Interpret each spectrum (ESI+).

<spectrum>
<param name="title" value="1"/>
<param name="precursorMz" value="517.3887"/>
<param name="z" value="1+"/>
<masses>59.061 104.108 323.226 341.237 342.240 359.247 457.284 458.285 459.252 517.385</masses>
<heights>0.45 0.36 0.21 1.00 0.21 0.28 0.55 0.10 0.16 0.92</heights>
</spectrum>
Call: By mass alone: 104.108 C5H14NO+, 59.061 C2H7N2+. Often a marker: 104.108 (choline); isomers are possible. It comes off at 6.6 min.

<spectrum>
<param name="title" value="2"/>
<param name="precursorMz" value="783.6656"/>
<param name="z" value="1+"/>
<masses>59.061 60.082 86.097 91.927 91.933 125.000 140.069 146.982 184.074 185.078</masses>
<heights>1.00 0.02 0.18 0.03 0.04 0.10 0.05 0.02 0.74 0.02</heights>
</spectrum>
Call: By mass alone: 86.097 C5H12N+, 59.061 C2H7N2+. It comes off at 6.6 min.

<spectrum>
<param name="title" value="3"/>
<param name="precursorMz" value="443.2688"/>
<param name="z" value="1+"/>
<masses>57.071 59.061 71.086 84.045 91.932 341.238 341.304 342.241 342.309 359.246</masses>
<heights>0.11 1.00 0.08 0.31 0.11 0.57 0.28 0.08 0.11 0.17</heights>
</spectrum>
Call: Formula candidates: C21H39N4O4S+ (score 0.18, explains 90%). By mass alone: 84.045 C4H6NO+, 71.086 C5H11+, 59.061 C2H7N2+, 57.071 C4H9+. Often a marker: 84.045 (glutamate or glutamine fragment); isomers are possible. It comes off at 6.6 min.

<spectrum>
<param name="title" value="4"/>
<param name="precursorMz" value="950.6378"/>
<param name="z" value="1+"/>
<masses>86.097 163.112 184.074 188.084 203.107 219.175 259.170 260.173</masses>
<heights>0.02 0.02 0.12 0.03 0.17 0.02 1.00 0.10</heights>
<ann>"" "" "" "" "C13H15O2+" "" "C17H23O2+" ""</ann>
</spectrum>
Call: Ion formula probably C56H88NO11+. Estimated probability 0.51. It comes off at 6.6 min.

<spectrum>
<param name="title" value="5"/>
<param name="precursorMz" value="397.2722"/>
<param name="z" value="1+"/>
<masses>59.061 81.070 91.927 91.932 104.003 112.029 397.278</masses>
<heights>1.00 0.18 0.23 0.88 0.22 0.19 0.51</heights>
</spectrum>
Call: By mass alone: 81.070 C6H9+, 59.061 C2H7N2+. It comes off at 6.7 min.

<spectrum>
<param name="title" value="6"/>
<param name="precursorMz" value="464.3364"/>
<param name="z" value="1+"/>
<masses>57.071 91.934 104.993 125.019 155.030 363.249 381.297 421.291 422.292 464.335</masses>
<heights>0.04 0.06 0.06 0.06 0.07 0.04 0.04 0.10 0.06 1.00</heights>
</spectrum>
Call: Precursor loses C3H6 to 422.292. By mass alone: 57.071 C4H9+. It comes off at 6.7 min.

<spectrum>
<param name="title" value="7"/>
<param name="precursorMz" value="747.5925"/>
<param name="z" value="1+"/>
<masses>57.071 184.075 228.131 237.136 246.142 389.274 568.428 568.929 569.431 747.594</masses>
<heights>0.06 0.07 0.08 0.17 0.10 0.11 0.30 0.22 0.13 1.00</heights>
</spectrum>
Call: By mass alone: 57.071 C4H9+. It comes off at 6.7 min.

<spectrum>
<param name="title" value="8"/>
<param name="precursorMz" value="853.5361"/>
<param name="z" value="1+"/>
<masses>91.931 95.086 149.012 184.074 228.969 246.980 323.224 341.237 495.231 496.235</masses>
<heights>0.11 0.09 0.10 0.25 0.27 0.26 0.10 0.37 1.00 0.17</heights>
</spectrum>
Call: By mass alone: 95.086 C7H11+. It comes off at 6.7 min.

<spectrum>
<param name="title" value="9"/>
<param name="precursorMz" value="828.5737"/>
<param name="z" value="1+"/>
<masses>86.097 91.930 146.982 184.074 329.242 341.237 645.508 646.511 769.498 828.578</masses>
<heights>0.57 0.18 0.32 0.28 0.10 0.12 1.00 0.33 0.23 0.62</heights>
<ann>"C5H12N+" "" "C2H5NaO4P+" "" "" "" "" "" "C40H75NaO10P+ loss of C3H9N" "C43H84NNaO10P+ precursor"</ann>
</spectrum>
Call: Tentatively the lipid PC 35:1;O2 (C43H84NO10P, [M+Na]+). Estimated probability 0.57. It comes off at 6.7 min.

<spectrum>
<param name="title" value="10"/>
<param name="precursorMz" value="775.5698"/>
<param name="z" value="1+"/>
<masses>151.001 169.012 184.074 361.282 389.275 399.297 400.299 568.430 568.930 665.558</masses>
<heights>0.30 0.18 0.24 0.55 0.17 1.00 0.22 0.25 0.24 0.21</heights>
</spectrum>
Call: Unassigned. It comes off at 6.7 min.

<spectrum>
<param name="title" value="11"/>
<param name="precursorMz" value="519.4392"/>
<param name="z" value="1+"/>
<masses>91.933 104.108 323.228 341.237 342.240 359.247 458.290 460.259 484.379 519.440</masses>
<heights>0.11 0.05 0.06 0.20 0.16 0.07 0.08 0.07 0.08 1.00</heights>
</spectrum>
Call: By mass alone: 104.108 C5H14NO+. Often a marker: 104.108 (choline); isomers are possible. It comes off at 6.7 min.

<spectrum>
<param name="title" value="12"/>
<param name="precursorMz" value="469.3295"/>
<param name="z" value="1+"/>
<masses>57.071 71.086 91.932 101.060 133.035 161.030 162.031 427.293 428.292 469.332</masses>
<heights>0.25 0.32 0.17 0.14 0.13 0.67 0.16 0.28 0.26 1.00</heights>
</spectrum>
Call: Ion formula probably C28H46NaO4+. This ion alone may not settle the call. It comes off at 6.8 min.

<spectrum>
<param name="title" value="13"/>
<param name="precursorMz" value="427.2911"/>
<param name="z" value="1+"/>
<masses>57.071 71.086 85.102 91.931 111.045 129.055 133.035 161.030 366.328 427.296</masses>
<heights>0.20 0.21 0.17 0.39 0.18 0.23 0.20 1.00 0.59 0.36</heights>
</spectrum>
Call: By mass alone: 85.102 C6H13+, 71.086 C5H11+, 57.071 C4H9+. It comes off at 6.8 min.

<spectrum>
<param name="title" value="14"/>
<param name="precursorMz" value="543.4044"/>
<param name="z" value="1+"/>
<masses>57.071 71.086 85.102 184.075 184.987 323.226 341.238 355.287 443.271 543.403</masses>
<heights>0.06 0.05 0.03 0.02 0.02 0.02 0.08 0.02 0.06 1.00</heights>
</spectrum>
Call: By mass alone: 85.102 C6H13+, 71.086 C5H11+, 57.071 C4H9+. It comes off at 6.8 min.

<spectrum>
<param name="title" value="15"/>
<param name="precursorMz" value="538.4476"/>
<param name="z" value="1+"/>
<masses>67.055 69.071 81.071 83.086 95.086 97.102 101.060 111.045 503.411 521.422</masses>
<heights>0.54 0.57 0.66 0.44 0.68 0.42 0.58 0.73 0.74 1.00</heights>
<ann>"C5H7+" "C5H9+" "C6H9+" "C6H11+" "C7H11+" "C7H13+" "C5H9O2+" "C6H7O2+" "C32H55O4+ loss of H2O + NH3" "C32H57O5+ loss of NH3"</ann>
</spectrum>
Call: Ion formula probably C32H60NO5+. A better scan would help confirm this. Estimated probability 0.70. It comes off at 6.8 min.

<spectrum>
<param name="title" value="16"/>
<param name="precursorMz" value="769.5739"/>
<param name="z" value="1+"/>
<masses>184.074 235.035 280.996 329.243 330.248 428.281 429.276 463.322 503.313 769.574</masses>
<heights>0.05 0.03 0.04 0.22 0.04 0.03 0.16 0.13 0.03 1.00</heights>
<ann>"" "C6H13NaO6P+" "" "" "" "" "" "" "" "C42H83NaO8P+ precursor"</ann>
</spectrum>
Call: Tentatively the lipid PA 39:0 (C42H83O8P, [M+Na]+). This ion alone may not settle the call. Estimated probability 0.56. It comes off at 6.8 min.

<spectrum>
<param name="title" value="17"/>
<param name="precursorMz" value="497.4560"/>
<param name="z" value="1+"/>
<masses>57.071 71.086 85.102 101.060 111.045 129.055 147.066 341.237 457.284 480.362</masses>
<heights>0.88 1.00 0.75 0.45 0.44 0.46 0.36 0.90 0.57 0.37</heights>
<ann>"C4H9+" "C5H11+" "C6H13+" "C5H9O2+" "C6H7O2+" "C6H9O3+" "C6H11O4+" "" "" ""</ann>
</spectrum>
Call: Ion formula probably C31H61O4+. Likely class: Fatty Acyls. Estimated probability 0.87. It comes off at 6.8 min.

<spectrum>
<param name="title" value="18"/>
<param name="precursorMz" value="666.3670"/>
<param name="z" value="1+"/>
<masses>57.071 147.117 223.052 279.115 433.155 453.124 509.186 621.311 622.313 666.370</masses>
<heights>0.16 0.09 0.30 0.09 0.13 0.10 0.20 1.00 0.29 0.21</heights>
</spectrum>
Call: Precursor loses C2H7N to 621.311. By mass alone: 57.071 C4H9+. It comes off at 6.8 min.

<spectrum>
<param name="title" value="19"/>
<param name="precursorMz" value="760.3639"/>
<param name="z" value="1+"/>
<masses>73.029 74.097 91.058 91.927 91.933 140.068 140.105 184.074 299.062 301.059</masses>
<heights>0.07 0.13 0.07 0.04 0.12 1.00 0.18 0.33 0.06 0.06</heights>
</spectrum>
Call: By mass alone: 74.097 C4H12N+, 73.029 C3H5O2+. It comes off at 6.9 min.

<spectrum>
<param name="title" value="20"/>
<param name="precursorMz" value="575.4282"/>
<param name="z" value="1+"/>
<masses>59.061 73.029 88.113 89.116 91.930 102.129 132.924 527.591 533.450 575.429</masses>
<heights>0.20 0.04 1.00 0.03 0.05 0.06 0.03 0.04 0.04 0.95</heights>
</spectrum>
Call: By mass alone: 102.129 C6H16N+, 88.113 C5H14N+, 59.061 C2H7N2+. It comes off at 6.9 min.

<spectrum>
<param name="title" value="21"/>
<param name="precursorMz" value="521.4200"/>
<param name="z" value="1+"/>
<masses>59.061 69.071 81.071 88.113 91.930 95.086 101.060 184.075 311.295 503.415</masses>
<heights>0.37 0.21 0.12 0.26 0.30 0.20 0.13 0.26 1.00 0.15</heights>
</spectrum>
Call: Precursor loses H2O to 503.415. By mass alone: 95.086 C7H11+, 88.113 C5H14N+, 81.071 C6H9+, 69.071 C5H9+, 59.061 C2H7N2+. It comes off at 6.9 min.

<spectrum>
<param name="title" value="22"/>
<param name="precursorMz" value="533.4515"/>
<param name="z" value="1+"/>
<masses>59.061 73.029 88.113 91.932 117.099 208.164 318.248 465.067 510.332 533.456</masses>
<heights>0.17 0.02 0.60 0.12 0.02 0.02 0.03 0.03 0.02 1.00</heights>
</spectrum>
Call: Composition C32H62NaO4+; not identified further. This ion alone may not settle the call. It comes off at 6.9 min.

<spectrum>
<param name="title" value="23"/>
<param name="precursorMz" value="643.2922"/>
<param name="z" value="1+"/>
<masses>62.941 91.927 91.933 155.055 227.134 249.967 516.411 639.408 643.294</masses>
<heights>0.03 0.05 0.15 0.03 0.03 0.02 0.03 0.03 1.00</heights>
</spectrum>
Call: Composition C33H50NaO7P2+; not identified further. This ion alone may not settle the call. It comes off at 6.9 min.

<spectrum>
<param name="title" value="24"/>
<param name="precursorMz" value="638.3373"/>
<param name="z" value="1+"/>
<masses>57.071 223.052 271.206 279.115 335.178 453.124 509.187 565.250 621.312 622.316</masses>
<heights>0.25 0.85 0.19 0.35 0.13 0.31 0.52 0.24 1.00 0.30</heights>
<ann>"C4H9+" "" "C19H27O+" "" "" "C21H27O7P2+ loss of C12H27N" "C25H35O7P2+ loss of C8H19N" "C29H43O7P2+ loss of C4H11N" "C33H51O7P2+ loss of NH3" ""</ann>
</spectrum>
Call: Tentatively CC(C)(C)c1ccc(OP2OCC3(CO2)COP(=O)(Oc2ccc(C(C)(C)C)cc2C(C)(C)C)OC3)c(C(C)(C)C)c1 (C33H50O7P2, [M+NH4]+). Estimated probability 0.55. It comes off at 6.9 min.
Ranked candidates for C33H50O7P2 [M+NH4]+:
- CC(C)(C)c1ccc(OP2OCC3(CO2)COP(=O)(Oc2ccc(C(C)(C)C)cc2C(C)(C)C)OC3)c(C(C)(C)C)c1: 55%
- something else: 45%

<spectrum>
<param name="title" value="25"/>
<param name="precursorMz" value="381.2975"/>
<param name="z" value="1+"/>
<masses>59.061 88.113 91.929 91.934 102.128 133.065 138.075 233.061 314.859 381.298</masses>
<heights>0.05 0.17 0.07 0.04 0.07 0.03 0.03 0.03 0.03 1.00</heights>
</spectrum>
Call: Composition C21H42NaO4+; not identified further. This ion alone may not settle the call. It comes off at 6.9 min.

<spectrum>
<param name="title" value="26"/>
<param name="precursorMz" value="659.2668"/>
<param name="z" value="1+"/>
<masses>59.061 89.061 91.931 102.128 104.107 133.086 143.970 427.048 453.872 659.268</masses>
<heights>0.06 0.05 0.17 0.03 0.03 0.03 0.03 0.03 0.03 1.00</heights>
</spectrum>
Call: Ion formula probably C33H50KO7P2+. This ion alone may not settle the call. It comes off at 6.9 min.

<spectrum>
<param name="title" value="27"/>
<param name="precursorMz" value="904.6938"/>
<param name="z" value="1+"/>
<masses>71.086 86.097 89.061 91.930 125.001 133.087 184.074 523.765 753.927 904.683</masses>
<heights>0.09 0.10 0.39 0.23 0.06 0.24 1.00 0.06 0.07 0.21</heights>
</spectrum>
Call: By mass alone: 89.061 C4H9O2+, 86.097 C5H12N+, 71.086 C5H11+. Often a marker: 89.061 (polyethylene glycol unit); isomers are possible. It comes off at 6.9 min.

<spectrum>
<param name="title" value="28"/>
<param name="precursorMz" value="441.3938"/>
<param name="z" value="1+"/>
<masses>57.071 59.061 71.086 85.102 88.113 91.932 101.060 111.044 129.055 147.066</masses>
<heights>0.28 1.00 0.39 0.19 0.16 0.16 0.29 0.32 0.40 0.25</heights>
<ann>"C4H9+" "" "C5H11+" "C6H13+" "" "" "C5H9O2+" "C6H7O2+" "C6H9O3+" "C6H11O4+"</ann>
</spectrum>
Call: Ion C27H53O4+, likely [M+H]+ of C27H52O4; structure open. Likely class: Fatty Acyls. Estimated probability 0.90. It comes off at 6.9 min.
Ranked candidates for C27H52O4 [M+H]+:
- CCCCCCCCCCCCCOC(=O)CCCCC(=O)OCCCCCCCC (in silico): 14%
- something else: 86%

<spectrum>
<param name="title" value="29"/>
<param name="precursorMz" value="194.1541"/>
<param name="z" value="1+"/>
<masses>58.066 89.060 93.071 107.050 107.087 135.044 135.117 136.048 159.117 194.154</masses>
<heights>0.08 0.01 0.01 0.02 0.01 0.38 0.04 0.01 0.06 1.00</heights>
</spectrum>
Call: Ion C12H20NO+, likely [M+H]+ of C12H19NO; structure open. It comes off at 6.9 min.

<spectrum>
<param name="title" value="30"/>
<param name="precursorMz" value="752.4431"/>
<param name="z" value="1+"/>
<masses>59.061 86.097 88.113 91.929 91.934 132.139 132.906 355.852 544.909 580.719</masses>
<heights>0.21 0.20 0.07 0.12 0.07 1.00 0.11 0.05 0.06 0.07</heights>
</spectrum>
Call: By mass alone: 132.139 C7H18NO+, 88.113 C5H14N+, 86.097 C5H12N+, 59.061 C2H7N2+. Often a marker: 86.097 (leucine or isoleucine immonium); isomers are possible. It comes off at 7.0 min.

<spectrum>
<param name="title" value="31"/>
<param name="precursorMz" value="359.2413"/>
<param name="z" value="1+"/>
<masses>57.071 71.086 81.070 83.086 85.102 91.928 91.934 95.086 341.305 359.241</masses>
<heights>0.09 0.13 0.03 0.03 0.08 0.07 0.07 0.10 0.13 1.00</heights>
<ann>"C4H9+" "C5H11+" "C6H9+" "C6H11+" "C6H13+" "" "" "C7H11+" "" "C17H36NaO6+ precursor"</ann>
</spectrum>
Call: Ion C17H36NaO6+, likely [M+Na]+ of C17H36O6; structure open. Likely class: Organooxygen compounds. This ion alone may not settle the call. Estimated probability 0.88. It comes off at 7.0 min.

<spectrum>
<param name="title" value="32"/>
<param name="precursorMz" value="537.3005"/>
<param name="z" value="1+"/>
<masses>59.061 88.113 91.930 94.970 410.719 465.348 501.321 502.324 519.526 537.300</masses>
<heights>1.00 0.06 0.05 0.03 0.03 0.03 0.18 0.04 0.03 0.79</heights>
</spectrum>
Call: By mass alone: 88.113 C5H14N+, 59.061 C2H7N2+. It comes off at 7.0 min.

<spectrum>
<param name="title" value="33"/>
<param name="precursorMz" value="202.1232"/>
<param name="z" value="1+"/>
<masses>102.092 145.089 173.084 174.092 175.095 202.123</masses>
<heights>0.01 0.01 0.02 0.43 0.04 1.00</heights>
<ann>"" "" "" "C11H12NO+ loss of C2H4" "" "C13H16NO+ precursor"</ann>
</spectrum>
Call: Tentatively 6-ethoxy-2,4-dimethylquinoline, CCOc1ccc2nc(C)cc(C)c2c1 (C13H15NO, [M+H]+). Estimated probability 0.66. It comes off at 7.0 min.
Ranked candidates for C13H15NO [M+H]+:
- 6-ethoxy-2,4-dimethylquinoline, CCOc1ccc2nc(C)cc(C)c2c1: 66%
- something else: 34%

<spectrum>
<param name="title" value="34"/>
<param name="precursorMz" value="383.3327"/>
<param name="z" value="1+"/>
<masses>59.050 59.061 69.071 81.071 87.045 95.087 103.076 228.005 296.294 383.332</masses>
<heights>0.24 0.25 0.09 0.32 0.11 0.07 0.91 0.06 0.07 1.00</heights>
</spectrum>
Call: Ion formula probably C27H43O+. This spectrum alone may not be enough to confirm it. It comes off at 7.1 min.

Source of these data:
Sample origin: Homo sapiens
Acquired on: Q-Exactive
Preparation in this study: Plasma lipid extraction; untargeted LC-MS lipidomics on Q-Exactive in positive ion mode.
Clinical group: early-stage lung cancer
Material: plasma
Method: positive mode LC-MS, Q-Exactive
Study: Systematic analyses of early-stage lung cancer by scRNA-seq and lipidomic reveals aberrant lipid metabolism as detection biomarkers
